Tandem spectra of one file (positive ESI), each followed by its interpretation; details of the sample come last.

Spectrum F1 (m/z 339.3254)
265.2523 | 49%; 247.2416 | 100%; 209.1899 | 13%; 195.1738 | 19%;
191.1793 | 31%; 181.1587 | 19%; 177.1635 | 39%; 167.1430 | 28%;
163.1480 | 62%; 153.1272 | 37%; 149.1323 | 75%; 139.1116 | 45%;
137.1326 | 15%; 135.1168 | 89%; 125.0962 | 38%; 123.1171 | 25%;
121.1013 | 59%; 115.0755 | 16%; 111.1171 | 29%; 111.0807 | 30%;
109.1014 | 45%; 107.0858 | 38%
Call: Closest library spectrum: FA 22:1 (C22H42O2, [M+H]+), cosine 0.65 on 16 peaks; too weak to name it. Small ions: 167.1430 C11H19O+, 153.1272 C10H17O+, 139.1116 C9H15O+, 137.1326 C10H17+, 135.1168 C10H15+, 125.0962 C8H13O+, 123.1171 C9H15+, 115.0755 C6H11O2+, 111.1171 C8H15+, 111.0807 C7H11O+, 109.1014 C8H13+, 107.0858 C8H11+. It comes off at 500 s.

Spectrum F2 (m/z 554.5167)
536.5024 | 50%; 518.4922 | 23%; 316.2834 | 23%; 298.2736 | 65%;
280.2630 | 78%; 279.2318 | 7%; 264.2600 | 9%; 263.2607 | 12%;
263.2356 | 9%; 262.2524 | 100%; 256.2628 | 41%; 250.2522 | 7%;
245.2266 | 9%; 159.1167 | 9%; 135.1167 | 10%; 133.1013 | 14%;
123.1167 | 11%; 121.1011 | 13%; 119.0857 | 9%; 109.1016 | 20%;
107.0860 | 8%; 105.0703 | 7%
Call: Small ions: 159.1167 C12H15+, 135.1167 C10H15+, 133.1013 C10H13+, 123.1167 C9H15+, 119.0857 C9H11+, 109.1016 C8H13+, 107.0860 C8H11+, 105.0703 C8H9+. It comes off at 500 s.

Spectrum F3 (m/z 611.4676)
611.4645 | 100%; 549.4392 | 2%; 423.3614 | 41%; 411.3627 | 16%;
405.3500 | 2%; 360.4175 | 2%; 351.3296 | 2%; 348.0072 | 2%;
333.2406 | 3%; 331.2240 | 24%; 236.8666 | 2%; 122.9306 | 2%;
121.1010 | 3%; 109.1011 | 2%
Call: Small ions: 109.1011 C8H13+. It comes off at 501 s.

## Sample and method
Organisms in the study include: Homo sapiens, Felis catus
Instrument: qExactive
Study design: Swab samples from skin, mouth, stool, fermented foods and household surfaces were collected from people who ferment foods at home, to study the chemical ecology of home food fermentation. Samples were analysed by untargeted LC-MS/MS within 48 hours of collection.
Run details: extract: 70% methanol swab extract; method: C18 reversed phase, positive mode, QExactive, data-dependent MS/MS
Dataset: Fermentation Festival Samples GNPS
